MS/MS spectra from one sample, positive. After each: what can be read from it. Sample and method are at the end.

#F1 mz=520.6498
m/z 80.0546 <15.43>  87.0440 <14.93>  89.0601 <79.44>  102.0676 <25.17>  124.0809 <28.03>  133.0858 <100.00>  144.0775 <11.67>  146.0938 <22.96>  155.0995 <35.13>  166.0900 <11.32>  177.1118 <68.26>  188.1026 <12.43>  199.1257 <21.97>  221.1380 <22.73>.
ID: Fragments with one fitting formula: 89.0601 C4H9O2+, 87.0440 C4H7O2+. Possible markers: 89.0601 (polyethylene glycol unit). Eluted at 237 s.

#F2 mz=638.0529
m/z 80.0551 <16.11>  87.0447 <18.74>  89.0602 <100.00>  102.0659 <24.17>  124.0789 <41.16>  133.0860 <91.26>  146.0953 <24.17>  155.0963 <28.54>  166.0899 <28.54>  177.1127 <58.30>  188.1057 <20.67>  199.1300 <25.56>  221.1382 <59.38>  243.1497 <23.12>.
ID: Fragments with one fitting formula: 89.0602 C4H9O2+, 87.0447 C4H7O2+. Possible markers: 89.0602 (polyethylene glycol unit). Eluted at 247 s.

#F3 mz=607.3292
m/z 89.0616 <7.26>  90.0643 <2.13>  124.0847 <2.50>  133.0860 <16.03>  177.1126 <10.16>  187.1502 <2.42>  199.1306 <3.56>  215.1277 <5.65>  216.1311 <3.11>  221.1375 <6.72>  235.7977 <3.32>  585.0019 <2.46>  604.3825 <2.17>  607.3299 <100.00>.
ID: Ion formula probably C29H51O13+. This scan alone may not settle the call. Eluted at 243 s.

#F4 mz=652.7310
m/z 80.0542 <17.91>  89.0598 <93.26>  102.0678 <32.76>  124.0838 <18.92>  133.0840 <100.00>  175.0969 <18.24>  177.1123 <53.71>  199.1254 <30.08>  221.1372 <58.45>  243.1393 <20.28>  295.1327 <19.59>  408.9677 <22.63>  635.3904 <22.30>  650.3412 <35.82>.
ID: Fragments with one fitting formula: 89.0598 C4H9O2+. Possible markers: 89.0598 (polyethylene glycol unit). Eluted at 249 s.

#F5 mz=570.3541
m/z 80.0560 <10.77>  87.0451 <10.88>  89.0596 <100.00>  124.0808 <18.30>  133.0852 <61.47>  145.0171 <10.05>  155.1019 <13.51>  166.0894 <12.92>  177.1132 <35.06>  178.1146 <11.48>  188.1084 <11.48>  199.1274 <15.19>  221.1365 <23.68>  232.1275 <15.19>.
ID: Fragments with one fitting formula: 89.0596 C4H9O2+. Possible markers: 89.0596 (polyethylene glycol unit). Eluted at 242 s.

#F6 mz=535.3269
m/z 80.0550 <14.40>  87.0440 <12.48> [C4H7O2+]  89.0597 <74.22>  102.0676 <20.74>  124.0809 <29.44>  133.0863 <100.00>  146.0947 <18.26>  155.0985 <43.60>  168.1066 <10.87>  177.1114 <54.15>  199.1281 <29.08>  221.1373 <29.81>  243.1536 <10.50>  533.2584 <33.91>.
ID: Ion formula probably C30H47O8+. This scan alone may not settle the call. Confidence 0.81. Eluted at 239 s.

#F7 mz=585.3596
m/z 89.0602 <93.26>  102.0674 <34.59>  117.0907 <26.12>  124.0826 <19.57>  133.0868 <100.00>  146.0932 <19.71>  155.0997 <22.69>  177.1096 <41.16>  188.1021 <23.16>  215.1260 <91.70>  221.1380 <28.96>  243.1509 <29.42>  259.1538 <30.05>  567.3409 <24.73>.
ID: Fragments with one fitting formula: 89.0602 C4H9O2+. Possible markers: 89.0602 (polyethylene glycol unit). Eluted at 243 s.

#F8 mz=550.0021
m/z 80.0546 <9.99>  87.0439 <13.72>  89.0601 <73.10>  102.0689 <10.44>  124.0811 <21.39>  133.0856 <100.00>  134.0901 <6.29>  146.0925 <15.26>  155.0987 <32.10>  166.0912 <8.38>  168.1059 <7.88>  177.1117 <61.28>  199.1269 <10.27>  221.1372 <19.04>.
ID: Fragments with one fitting formula: 89.0601 C4H9O2+, 87.0439 C4H7O2+. Possible markers: 89.0601 (polyethylene glycol unit). Eluted at 240 s.

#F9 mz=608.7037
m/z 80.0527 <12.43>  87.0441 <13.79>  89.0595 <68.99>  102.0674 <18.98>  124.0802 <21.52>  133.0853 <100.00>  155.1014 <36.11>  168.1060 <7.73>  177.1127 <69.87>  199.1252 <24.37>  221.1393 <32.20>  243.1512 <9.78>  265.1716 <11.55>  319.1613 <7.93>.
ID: Fragments with one fitting formula: 89.0595 C4H9O2+, 87.0441 C4H7O2+. Possible markers: 89.0595 (polyethylene glycol unit). Eluted at 245 s.

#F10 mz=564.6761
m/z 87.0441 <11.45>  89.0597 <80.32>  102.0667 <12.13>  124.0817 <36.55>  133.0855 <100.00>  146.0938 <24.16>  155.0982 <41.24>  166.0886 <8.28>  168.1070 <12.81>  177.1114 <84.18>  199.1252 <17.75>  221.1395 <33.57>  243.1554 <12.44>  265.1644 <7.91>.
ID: Fragments with one fitting formula: 89.0597 C4H9O2+, 87.0441 C4H7O2+. Possible markers: 89.0597 (polyethylene glycol unit). Eluted at 241 s.

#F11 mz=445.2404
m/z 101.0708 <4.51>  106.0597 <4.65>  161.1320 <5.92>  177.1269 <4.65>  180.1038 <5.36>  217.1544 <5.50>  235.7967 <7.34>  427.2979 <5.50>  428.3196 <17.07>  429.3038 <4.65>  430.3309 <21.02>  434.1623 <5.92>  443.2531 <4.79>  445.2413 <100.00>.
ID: Fragments with one fitting formula: 161.1320 C12H17+, 101.0708 C4H9N2O+. Eluted at 247 s.

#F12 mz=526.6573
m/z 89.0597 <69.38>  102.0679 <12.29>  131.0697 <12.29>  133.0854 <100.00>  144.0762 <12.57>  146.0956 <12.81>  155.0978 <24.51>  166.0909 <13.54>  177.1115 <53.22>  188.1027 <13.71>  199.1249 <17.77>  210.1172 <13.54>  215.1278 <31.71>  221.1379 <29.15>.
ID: Fragments with one fitting formula: 146.0956 C10H12N+, 144.0762 C5H10N3O2+, 89.0597 C4H9O2+. Possible markers: 89.0597 (polyethylene glycol unit). Eluted at 238 s.

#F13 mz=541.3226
m/z 89.0593 <28.69> [C4H9O2+]  133.0855 <27.91>  144.0772 <8.06>  155.1001 <6.38>  177.1115 <19.15>  188.1028 <7.87>  215.1280 <100.00> [C11H19O4+]  216.1310 <11.09>  221.1389 <9.48> [C10H21O5+]  259.1532 <13.21> [C13H23O5+]  303.1801 <8.25> [C15H27O6+]  347.2074 <9.73> [C17H31O7+]  523.3106 <25.71> [C25H47O11+]  524.3196 <8.25>.
ID: Likely formula C25H48O12 ([M+H]+, ion C25H49O12+). Confidence 0.70. Eluted at 238 s.
Possible structures for C25H48O12 [M+H]+ (probability): O=C(O)CCCCCCCC(=O)OCCOCCOCCOCCOCCOCCOCCOCCO (in silico) (0.17) | something else (0.83)

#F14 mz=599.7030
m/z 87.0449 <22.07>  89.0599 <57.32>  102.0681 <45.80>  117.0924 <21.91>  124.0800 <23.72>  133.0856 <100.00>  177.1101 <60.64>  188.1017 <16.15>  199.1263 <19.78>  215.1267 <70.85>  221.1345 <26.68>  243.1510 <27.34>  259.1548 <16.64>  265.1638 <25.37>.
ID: Fragments with one fitting formula: 89.0599 C4H9O2+. Possible markers: 89.0599 (polyethylene glycol unit). Eluted at 244 s.

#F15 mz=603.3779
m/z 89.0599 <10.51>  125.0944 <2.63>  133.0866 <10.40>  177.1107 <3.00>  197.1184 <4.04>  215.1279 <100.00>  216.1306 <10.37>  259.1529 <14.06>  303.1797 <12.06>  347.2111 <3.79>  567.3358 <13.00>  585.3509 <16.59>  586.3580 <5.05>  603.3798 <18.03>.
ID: Fragments with one fitting formula: 89.0599 C4H9O2+. Eluted at 241 s.

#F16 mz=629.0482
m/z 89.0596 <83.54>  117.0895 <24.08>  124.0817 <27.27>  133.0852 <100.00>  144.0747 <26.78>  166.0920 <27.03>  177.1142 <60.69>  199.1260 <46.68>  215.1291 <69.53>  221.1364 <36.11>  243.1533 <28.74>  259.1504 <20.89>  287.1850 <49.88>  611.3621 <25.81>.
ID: Fragments with one fitting formula: 89.0596 C4H9O2+. Possible markers: 89.0596 (polyethylene glycol unit). Eluted at 246 s.

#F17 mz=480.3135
m/z 89.0603 <13.05>  102.0660 <8.45>  124.0797 <9.21>  133.0877 <10.27>  146.0958 <5.95> [C10H12N+]  199.1327 <5.85> [C11H19O3+]  229.1435 <17.85> [C12H21O4+]  382.3467 <100.00> [C27H44N+]  383.3506 <22.36>  400.3566 <5.37> [C27H46NO+]  459.2465 <6.34>  477.2733 <9.98>  478.2890 <6.14>  480.3170 <19.78> [C27H46NO4S+ precursor].
ID: Ion formula probably C27H46NO4S+. Class: Steroids and steroid derivatives. Confidence 0.57. Eluted at 248 s.
Possible structures for C27H47NO5S [M+H-H2O]+ (probability): CC(C)CCCC(C)C1CCC2C3CC(=NO)C4CC(OS(=O)(=O)O)CCC4(C)C3CCC12C (0.14) | CC(C)CCCC(C)C1CCC2C3CC(OS(=O)(=O)O)C4CC(=NO)CCC4(C)C3CCC12C (0.03) | something else (0.83)

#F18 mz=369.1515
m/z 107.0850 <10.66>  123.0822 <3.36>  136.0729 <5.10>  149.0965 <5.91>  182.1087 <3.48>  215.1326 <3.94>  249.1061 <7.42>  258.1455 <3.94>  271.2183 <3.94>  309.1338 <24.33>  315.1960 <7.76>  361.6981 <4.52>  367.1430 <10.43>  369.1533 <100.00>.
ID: Ion formula probably C16H26NaO8+. Eluted at 248 s.

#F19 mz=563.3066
m/z 87.0426 <3.02>  89.0606 <28.20> [C4H9O2+]  124.0809 <5.70>  133.0856 <22.17>  144.0774 <7.32>  155.0999 <4.67>  166.0919 <3.28>  177.1128 <14.34>  221.1387 <6.03> [C10H21O5+]  232.1332 <4.61>  243.1561 <3.18>  265.1652 <4.77> [C12H25O6+]  276.1547 <3.71>  563.3051 <100.00>.
ID: Ion formula probably C27H47O12+. This scan alone may not settle the call. Confidence 0.79. Eluted at 240 s.

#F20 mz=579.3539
m/z 80.0538 <15.83>  87.0439 <16.64> [C4H7O2+]  89.0597 <69.68>  102.0673 <12.10>  124.0812 <30.52>  133.0859 <100.00>  146.0937 <20.91>  155.0986 <27.93>  166.0881 <11.80>  177.1120 <70.36>  199.1253 <22.96>  221.1398 <44.58>  243.1503 <12.90>  577.2818 <12.30>.
ID: Ion formula probably C32H51O9+. This scan alone may not settle the call. Confidence 0.81. Eluted at 243 s.

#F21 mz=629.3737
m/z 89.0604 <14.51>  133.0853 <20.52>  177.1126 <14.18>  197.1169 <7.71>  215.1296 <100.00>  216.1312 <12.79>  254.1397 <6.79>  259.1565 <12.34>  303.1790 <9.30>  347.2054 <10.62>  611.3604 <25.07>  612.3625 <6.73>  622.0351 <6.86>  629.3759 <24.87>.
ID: Likely formula C29H56O14 ([M+H]+, ion C29H57O14+). Eluted at 245 s.

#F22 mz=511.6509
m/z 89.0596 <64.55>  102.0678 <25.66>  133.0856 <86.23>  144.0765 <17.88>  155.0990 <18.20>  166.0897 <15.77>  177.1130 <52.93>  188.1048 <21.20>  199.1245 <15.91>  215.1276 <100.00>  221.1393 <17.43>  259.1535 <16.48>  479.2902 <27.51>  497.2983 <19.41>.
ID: Fragments with one fitting formula: 89.0596 C4H9O2+. Possible markers: 89.0596 (polyethylene glycol unit). Eluted at 237 s.

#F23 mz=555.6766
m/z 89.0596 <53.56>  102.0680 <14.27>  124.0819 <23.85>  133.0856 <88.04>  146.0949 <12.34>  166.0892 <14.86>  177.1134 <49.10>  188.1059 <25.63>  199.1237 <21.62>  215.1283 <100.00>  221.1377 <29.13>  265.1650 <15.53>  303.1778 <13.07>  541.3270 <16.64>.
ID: Fragments with one fitting formula: 89.0596 C4H9O2+. Possible markers: 89.0596 (polyethylene glycol unit). Eluted at 240 s.

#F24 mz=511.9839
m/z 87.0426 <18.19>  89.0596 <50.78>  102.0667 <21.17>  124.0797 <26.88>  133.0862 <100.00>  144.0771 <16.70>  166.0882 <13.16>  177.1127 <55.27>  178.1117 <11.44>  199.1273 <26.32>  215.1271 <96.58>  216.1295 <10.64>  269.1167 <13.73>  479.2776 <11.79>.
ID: Fragments with one fitting formula: 89.0596 C4H9O2+. Possible markers: 89.0596 (polyethylene glycol unit). Eluted at 238 s.

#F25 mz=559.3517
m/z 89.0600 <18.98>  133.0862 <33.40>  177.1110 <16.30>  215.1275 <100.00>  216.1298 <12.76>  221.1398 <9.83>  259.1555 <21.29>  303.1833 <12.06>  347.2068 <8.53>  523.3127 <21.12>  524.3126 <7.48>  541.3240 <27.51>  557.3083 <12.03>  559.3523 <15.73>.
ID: Fragments with one fitting formula: 89.0600 C4H9O2+. Possible markers: 89.0600 (polyethylene glycol unit). Eluted at 240 s.

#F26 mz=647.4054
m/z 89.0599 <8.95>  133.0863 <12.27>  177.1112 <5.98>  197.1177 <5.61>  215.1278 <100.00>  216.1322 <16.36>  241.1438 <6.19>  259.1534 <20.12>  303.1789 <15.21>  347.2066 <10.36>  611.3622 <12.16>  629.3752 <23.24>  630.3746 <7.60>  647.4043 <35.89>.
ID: Fragments with one fitting formula: 89.0599 C4H9O2+. Eluted at 244 s.

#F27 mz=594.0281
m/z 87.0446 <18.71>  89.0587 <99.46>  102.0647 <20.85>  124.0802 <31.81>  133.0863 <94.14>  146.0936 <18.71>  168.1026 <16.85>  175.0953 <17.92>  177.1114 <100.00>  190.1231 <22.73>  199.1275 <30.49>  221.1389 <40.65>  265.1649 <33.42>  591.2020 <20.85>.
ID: Fragments with one fitting formula: 168.1026 C9H14NO2+, 89.0587 C4H9O2+, 87.0446 C4H7O2+. Possible markers: 89.0587 (polyethylene glycol unit). Eluted at 245 s.

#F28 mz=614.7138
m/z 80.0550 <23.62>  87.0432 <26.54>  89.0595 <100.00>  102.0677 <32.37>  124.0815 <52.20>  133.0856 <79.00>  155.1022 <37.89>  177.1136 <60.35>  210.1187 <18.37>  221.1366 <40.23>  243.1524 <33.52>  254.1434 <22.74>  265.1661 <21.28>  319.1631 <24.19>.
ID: Fragments with one fitting formula: 89.0595 C4H9O2+, 87.0432 C4H7O2+. Possible markers: 89.0595 (polyethylene glycol unit). Eluted at 246 s.

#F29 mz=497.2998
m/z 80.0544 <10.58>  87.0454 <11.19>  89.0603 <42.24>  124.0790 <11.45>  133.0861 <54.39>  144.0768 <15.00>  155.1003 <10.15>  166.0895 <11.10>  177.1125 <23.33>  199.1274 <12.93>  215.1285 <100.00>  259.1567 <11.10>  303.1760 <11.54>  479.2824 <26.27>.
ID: Fragments with one fitting formula: 89.0603 C4H9O2+. Possible markers: 89.0603 (polyethylene glycol unit). Eluted at 237 s.

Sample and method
Sample origin: Homo sapiens
Mass spectrometer: maXis
Study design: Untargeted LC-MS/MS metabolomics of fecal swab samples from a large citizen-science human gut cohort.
Clinical group: healthy
Material: feces
Extract: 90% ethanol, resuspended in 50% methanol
Data set: AmericanGut3K dataset
Accession: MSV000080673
